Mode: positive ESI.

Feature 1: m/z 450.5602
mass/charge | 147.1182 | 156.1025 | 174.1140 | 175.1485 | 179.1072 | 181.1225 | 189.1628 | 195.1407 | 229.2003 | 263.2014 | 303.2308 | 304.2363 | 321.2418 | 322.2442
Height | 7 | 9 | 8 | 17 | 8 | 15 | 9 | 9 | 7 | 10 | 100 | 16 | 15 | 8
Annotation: Fragments with one fitting formula: 156.1025 C8H14NO2+. It comes off at 676 s.

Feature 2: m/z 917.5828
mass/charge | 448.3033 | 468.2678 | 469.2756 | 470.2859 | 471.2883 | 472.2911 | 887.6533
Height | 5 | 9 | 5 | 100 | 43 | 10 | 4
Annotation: Tentative composition C52H82N2NaO10+. Estimated probability 0.72. It comes off at 699 s.

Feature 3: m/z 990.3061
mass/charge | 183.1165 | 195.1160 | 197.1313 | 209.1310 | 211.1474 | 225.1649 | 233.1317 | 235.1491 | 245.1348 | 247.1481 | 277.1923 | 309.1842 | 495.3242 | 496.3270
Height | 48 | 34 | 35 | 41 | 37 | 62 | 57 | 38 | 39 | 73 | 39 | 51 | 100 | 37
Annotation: Not annotated. It comes off at 734 s.

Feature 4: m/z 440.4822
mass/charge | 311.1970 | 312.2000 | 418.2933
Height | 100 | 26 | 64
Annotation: Tentative composition C29H62NO+. A better scan would help confirm this. It comes off at 751 s.

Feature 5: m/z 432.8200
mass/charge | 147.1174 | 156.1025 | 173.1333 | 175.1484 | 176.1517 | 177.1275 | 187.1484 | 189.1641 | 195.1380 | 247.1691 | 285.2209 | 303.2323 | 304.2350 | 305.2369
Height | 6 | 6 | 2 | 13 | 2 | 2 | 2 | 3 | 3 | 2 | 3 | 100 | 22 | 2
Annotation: Fragments with one fitting formula: 156.1025 C8H14NO2+, 147.1174 C11H15+. It comes off at 793 s.

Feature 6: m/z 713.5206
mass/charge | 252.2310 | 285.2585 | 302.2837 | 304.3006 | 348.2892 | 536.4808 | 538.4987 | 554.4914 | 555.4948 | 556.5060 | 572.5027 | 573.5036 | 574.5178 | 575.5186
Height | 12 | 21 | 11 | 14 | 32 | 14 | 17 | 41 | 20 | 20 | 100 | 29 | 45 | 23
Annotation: Likely formula C39H73N2O7P ([M+H]+, ion C39H74N2O7P+). Likely class: Organic phosphoric acids and derivatives. Estimated probability 0.80. It comes off at 911 s.
Peak formulas, by exact mass: 574.5178 C37H68NO3+; 572.5027 C37H66NO3+; 554.4914 C37H64NO2+; 538.4987 C37H64NO+; 348.2892 C22H38NO2+; 304.3006 C21H38N+; 302.2837 C21H36N+; 285.2585 C21H33+; 252.2310 C16H30NO+

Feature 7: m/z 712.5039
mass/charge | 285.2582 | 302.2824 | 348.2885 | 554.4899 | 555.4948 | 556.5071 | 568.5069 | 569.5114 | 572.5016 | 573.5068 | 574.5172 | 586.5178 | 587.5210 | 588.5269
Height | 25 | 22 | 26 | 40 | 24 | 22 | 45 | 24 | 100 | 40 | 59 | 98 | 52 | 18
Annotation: Candidate ion formulas, none certain: C43H71NO5P+ (97% of fragment height). It comes off at 974 s.

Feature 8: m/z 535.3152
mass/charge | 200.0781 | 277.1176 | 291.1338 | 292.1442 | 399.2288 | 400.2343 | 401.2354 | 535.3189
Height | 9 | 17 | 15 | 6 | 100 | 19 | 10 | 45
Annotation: Candidate ion formulas, none certain: C32H43N2O5+ (100% of fragment height). It comes off at 1037 s.

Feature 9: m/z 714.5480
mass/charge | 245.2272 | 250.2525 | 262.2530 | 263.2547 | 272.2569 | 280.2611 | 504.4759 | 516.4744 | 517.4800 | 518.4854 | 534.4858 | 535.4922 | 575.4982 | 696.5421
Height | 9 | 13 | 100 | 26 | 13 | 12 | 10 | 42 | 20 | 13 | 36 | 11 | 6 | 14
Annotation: A weak lead: HexCer 34:2;O3, C40H75NO9, [M+H]+. Estimated probability 0.52. It comes off at 1175 s.
Peak formulas, by exact mass: 696.5421 C40H74NO8+ (loss of H2O); 534.4858 C34H64NO3+; 518.4854 C38H62+•; 504.4759 C33H62NO2+; 272.2569 C16H34NO2+; 262.2530 C18H32N+; 250.2525 C17H32N+; 245.2272 C18H29+

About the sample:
Organism or sample type: Sorangium cellulosum
Mass spectrometer: maXis 4G
Preparation in this study: Culture extracts (pools of three biological replicates) and medium blank extracts; LC-MS on maXis 4G qTOF, auto-MS2 versus SPL-MS2 acquisition.
Sample: method: auto-MS2; medium: H medium; extract: culture extract; strain: So ce38
Project: Sorangium cellulosum So ce38 and So ceGT47, various media, auto-MS2 and SPL-MS2
